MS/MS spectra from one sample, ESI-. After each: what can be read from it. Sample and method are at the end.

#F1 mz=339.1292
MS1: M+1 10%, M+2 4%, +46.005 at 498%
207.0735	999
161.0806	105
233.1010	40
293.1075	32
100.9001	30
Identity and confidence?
Composition C13H23O10-; not identified further. This scan alone may not settle the call. Eluted at 24.0 min. Energy setting: 35.

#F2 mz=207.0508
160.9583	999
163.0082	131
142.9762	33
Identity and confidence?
Ion formula probably C7H11O7-. Another ion of the same compound would help confirm this. Much of the strong signal is not assigned to this ion. The spectrum may be mixed. Eluted at 24.0 min. Energy setting: 35.

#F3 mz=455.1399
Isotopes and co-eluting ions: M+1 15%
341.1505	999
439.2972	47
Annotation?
Candidate ion formulas, none certain: C22H23N4O5S- (48% of fragment height). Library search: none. Eluted at 24.2 min. Energy setting: 35.

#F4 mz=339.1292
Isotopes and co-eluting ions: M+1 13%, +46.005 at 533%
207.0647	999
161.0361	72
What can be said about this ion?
Composition C13H23O10-; not identified further. This scan alone may not settle the call. Eluted at 24.5 min. Energy setting: 35.

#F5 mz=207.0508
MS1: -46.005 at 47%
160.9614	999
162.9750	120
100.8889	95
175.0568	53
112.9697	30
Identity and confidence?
Ion formula probably C7H11O7-. Much of the strong signal is not assigned to this ion. Eluted at 24.6 min. Energy setting: 35.

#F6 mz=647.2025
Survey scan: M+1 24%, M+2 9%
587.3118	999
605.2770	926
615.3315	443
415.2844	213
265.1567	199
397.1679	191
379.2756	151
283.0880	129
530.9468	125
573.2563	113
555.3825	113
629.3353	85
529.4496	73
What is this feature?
Ion formula probably C24H39O20-. This scan alone may not settle the call. Much of the strong signal is not assigned to this ion. Eluted at 24.7 min. Energy setting: 35.

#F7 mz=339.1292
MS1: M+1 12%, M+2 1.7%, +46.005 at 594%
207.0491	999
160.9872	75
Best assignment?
Composition C13H23O10-; not identified further. This scan alone may not settle the call. Eluted at 25.1 min. Energy setting: 35.

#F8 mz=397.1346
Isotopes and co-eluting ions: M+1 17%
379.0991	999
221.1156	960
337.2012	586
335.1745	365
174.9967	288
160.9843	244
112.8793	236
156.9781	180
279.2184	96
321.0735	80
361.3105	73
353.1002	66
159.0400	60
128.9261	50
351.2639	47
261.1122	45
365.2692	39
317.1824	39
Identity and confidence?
Composition C15H25O12-; not identified further. This scan alone may not settle the call. Much of the strong signal is not assigned to this ion. Eluted at 25.2 min. Energy setting: 35.

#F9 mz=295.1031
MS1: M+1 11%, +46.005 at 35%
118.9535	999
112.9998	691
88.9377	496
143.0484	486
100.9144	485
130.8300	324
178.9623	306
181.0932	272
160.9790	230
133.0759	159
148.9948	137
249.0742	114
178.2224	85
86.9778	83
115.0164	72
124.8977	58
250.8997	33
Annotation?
Composition C11H19O9-; not identified further. This scan alone may not settle the call. Much of the strong signal is not assigned to this ion. Eluted at 25.2 min. Energy setting: 35.

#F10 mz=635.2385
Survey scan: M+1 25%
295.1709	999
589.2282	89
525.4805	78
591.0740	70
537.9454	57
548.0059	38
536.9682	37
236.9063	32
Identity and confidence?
Candidate ion formulas, none certain: C37H35N2O8- (30% of fragment height). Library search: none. Eluted at 25.2 min. Energy setting: 35.

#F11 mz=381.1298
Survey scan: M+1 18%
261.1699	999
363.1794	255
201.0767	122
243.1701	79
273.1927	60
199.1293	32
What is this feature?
Composition C17H21N2O8-; not identified further. This scan alone may not settle the call. Much of the strong signal is not assigned to this ion. Eluted at 25.4 min. Energy setting: 35.

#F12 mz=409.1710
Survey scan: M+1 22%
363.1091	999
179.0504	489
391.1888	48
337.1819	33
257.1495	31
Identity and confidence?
Ion formula probably C17H29O11-. This scan alone may not settle the call. Much of the strong signal is not assigned to this ion. Eluted at 25.5 min. Energy setting: 35.

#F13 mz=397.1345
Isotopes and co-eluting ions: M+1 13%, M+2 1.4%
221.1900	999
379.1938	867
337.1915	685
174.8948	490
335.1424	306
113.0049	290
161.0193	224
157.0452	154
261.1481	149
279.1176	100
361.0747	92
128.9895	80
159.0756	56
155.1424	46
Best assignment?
Composition C15H25O12-; not identified further. This scan alone may not settle the call. Much of the strong signal is not assigned to this ion. Eluted at 25.7 min. Energy setting: 35.

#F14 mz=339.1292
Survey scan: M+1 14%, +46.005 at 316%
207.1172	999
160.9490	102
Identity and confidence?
Ion formula probably C13H23O10-. This scan alone may not settle the call. Much of the strong signal is not assigned to this ion. Eluted at 25.9 min. Energy setting: 35.

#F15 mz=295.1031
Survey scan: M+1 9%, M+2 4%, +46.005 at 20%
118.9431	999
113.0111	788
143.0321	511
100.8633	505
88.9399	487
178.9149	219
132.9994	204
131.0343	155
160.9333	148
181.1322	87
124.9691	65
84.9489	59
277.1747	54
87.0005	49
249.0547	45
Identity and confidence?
Composition C11H19O9-; not identified further. This scan alone may not settle the call. Much of the strong signal is not assigned to this ion. Eluted at 26.1 min. Energy setting: 35.

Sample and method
Listed for the study as a whole: Petroselinum crispum, blank sample
MS platform: LTQ-FT (Thermo Fisher Scientific)
Sample metadata: organism: Petroselinum crispum; treatment: cultivation shelf grown, 34S labeled; cultivar: Paramount; tissue: root
Title: LC-MS analysis of parsley
